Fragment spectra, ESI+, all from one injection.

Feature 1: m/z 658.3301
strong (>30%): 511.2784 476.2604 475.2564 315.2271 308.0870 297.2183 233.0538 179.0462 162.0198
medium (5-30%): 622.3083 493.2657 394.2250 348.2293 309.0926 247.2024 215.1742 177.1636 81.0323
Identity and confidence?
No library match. No formula scored well. Retention time: 5.8 min.

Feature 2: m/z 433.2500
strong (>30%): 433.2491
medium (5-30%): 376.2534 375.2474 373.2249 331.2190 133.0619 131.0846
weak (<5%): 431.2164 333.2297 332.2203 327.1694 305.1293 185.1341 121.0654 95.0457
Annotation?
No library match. No formula scored well. Precursor loses C2H4O2 to 373.2249. Fragments with one fitting formula: 131.0846 C10H11+. Retention time: 6.2 min.

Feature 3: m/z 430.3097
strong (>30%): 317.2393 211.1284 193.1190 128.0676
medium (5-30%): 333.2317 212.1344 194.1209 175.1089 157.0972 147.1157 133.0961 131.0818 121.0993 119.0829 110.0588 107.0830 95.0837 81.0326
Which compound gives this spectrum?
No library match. No formula scored well. Fragments with one fitting formula: 147.1157 C11H15+, 133.0961 C5H13N2O2+. Retention time: 6.3 min.

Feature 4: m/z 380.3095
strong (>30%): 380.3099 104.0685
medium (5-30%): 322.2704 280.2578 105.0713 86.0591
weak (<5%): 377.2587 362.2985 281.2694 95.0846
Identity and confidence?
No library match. No formula scored well. Fragments with one fitting formula: 95.0846 C7H11+, 86.0591 C4H8NO+. Retention time: 6.3 min.

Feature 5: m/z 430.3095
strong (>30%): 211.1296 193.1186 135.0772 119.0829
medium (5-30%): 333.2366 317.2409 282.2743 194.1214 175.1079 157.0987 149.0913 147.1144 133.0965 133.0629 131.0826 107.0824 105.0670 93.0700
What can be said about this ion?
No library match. No formula scored well. Fragments with one fitting formula: 133.0965 C5H13N2O2+, 93.0700 C7H9+. Retention time: 6.3 min.

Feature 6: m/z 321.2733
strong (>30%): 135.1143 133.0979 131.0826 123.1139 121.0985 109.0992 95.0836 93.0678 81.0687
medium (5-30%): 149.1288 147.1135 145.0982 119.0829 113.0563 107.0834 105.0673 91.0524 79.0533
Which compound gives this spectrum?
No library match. No formula scored well. Fragments with one fitting formula: 81.0687 C6H9+, 79.0533 C6H7+. Retention time: 6.4 min.

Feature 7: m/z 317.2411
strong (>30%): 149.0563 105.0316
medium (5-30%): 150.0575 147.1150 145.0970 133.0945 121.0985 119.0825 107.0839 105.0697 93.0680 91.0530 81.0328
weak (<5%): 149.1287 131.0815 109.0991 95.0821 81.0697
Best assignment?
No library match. No formula scored well. Fragments with one fitting formula: 105.0697 C8H9+, 91.0530 C7H7+. Retention time: 6.5 min.

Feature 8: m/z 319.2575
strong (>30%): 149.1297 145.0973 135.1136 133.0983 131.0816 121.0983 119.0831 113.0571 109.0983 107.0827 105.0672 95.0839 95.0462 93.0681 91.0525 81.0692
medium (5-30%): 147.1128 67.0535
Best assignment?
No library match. No formula scored well. Fragments with one fitting formula: 81.0692 C6H9+, 67.0535 C5H7+. Retention time: 6.6 min.

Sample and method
Source given for the study: food metagenome
Instrument: maXis
Study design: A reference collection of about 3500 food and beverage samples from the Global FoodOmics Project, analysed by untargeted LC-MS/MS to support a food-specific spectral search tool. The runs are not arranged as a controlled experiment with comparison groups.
Material: food and beverage
Extract: ethanol
Method: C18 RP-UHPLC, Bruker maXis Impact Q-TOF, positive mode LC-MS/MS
Study: Global Foodomics dataset 3500
